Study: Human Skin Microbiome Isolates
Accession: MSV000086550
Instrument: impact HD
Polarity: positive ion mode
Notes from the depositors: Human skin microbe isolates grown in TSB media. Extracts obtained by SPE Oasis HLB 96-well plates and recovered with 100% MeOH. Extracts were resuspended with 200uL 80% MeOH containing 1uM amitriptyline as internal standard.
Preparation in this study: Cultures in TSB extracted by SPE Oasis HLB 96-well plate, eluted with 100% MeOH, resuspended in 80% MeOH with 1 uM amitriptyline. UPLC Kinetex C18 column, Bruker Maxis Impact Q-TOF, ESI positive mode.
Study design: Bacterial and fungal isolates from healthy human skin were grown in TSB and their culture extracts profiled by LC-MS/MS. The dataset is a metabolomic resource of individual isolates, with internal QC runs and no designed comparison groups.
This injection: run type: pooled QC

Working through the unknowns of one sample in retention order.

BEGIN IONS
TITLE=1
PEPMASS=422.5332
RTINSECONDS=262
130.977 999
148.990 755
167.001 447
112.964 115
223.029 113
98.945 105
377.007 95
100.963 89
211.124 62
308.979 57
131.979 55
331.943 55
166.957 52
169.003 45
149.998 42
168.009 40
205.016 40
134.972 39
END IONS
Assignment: Reads as inorganic or metal-containing ion.

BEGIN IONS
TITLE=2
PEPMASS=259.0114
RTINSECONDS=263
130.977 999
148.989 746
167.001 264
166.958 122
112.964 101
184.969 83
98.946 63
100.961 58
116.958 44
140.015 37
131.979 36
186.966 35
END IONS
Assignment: Reads as inorganic or metal-containing ion. This scan alone may not settle the call.

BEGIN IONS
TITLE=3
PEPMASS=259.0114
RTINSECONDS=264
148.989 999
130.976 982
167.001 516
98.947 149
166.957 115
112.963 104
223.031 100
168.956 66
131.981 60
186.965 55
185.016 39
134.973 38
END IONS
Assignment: Reads as inorganic or metal-containing ion. This scan alone may not settle the call.

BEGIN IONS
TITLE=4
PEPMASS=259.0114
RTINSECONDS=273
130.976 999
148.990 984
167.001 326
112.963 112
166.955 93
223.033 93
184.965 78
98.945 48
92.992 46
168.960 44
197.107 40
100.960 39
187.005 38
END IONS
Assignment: Reads as inorganic or metal-containing ion. This scan alone may not settle the call.

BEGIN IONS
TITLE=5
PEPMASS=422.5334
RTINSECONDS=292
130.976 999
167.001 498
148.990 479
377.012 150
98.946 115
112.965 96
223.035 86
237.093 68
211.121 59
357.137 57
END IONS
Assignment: Reads as inorganic or metal-containing ion.

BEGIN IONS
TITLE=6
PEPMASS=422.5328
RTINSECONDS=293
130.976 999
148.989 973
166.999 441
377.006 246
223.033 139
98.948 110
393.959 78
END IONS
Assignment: Reads as inorganic or metal-containing ion.

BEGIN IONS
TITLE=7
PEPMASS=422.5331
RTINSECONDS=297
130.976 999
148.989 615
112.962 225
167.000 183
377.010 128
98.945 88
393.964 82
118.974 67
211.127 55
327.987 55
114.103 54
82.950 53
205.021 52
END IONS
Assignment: Reads as inorganic or metal-containing ion.

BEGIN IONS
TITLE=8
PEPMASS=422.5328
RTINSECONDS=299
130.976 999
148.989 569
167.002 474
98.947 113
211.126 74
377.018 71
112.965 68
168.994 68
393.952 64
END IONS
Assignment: Reads as inorganic or metal-containing ion.

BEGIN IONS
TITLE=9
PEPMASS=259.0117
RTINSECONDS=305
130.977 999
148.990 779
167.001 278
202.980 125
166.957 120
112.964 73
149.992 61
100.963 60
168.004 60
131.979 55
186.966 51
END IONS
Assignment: Candidate ion formulas, none certain: C9H8ClN2O5+ 0.40. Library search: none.

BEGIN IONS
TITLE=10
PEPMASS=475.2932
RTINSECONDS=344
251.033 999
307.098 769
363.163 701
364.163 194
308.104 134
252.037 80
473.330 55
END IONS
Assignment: Best ion formula, uncertain: C26H35N8O+. This ion alone may not settle the call. Much of the strong signal is not assigned to this ion.

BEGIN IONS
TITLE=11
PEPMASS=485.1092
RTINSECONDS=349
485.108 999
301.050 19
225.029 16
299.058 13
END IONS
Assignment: Reads as siloxane background ion. This scan alone may not settle the call.

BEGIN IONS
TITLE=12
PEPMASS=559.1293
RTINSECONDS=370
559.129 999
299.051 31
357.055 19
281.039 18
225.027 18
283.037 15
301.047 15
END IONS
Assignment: Best ion formula, uncertain: C26H25ClN6NaO3S+. This scan alone may not settle the call.
Chance of each structure for C26H25ClN6O3S [M+Na]+: N#CCCN(C1CCCC1)S(=O)(=O)c1ccc(Nc2ncc3c(n2)-c2ccc(Cl)cc2NC(=O)C3)cc1 (0.08); [C-]#[N+]CCN(C1CCCC1)S(=O)(=O)c1ccc(Nc2ncc3c(n2)-c2ccc(Cl)cc2NC(=O)C3)cc1 (0.03); other (0.89)

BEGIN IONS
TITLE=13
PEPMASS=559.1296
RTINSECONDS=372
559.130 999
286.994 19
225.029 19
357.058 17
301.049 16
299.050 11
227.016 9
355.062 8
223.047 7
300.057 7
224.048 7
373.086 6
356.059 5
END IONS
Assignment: Best ion formula, uncertain: C26H25ClN6NaO3S+. This scan alone may not settle the call.
Chance of each structure for C26H25ClN6O3S [M+Na]+: N#CCCN(C1CCCC1)S(=O)(=O)c1ccc(Nc2ncc3c(n2)-c2ccc(Cl)cc2NC(=O)C3)cc1 (0.08); [C-]#[N+]CCN(C1CCCC1)S(=O)(=O)c1ccc(Nc2ncc3c(n2)-c2ccc(Cl)cc2NC(=O)C3)cc1 (0.03); other (0.89)

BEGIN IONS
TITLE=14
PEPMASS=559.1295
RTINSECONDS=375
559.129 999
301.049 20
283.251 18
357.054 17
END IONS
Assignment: Best ion formula, uncertain: C26H25ClN6NaO3S+. This scan alone may not settle the call.
Chance of each structure for C26H25ClN6O3S [M+Na]+: N#CCCN(C1CCCC1)S(=O)(=O)c1ccc(Nc2ncc3c(n2)-c2ccc(Cl)cc2NC(=O)C3)cc1 (0.08); [C-]#[N+]CCN(C1CCCC1)S(=O)(=O)c1ccc(Nc2ncc3c(n2)-c2ccc(Cl)cc2NC(=O)C3)cc1 (0.03); other (0.89)

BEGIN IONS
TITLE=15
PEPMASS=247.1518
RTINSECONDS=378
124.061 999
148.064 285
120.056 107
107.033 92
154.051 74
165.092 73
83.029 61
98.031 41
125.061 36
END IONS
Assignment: Formula: undetermined. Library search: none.

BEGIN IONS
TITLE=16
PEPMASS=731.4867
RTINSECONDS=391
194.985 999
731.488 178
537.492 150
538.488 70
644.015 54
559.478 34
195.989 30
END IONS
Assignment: Best ion formula, uncertain: C37H73NaO10P+.

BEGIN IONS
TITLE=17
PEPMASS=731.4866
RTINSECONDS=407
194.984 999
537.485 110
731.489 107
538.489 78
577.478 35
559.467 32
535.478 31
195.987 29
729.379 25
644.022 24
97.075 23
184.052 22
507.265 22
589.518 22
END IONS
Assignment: Best ion formula, uncertain: C37H73NaO10P+.
Peak assignments: 537.485: C32H66NaO4+; 731.489: precursor

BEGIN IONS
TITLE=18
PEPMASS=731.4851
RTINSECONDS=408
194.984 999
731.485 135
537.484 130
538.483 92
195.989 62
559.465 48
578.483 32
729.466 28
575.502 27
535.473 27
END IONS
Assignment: Best ion formula, uncertain: C37H73NaO10P+.
Peak assignments: 537.484: C32H66NaO4+; 731.485: precursor

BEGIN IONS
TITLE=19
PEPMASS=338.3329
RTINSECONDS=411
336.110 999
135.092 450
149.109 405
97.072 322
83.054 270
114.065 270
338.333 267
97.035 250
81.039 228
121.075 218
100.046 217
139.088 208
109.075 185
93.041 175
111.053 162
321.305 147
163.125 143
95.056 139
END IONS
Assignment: Formula: undetermined. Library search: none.

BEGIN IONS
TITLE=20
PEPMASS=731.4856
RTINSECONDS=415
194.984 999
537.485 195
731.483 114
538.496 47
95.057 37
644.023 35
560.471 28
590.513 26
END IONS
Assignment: Best ion formula, uncertain: C37H73NaO10P+.
Peak assignments: 537.485: C32H66NaO4+; 731.483: precursor

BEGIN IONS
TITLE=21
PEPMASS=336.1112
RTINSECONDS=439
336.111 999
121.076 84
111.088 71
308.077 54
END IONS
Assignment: Best ion formula, uncertain: C17H14N5O3+. This scan alone may not settle the call.
Peak assignments: 121.076: C7H9N2+; 308.077: C15H10N5O3+; 336.111: precursor

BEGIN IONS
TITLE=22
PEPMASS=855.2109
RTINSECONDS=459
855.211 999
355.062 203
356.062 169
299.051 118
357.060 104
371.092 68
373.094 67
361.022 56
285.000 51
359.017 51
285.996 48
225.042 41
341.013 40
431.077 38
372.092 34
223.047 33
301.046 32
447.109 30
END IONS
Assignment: Best ion formula, uncertain: C42H40NaO18+. This scan alone may not settle the call.
Peak assignments: 285.996: C10H6O10+•; 341.013: C13H9O11+; 357.060: C18H13O8+; 361.022: C7H14NaO15+; 371.092: C23H15O5+; 431.077: C24H15O8+; 447.109: C25H19O8+; 855.211: precursor

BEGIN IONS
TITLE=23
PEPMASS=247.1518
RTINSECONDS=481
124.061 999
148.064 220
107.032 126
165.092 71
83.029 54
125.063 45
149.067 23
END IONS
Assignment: Formula: undetermined. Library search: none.

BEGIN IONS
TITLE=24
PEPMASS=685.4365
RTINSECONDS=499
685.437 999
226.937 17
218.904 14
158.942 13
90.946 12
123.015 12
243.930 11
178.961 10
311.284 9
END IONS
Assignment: Composition C42H63NaO4P+; not identified further. This ion alone may not settle the call.

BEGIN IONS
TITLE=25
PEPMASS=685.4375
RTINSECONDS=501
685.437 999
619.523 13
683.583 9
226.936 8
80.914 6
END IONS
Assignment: Best ion formula, uncertain: C42H63NaO4P+. This ion alone may not settle the call.
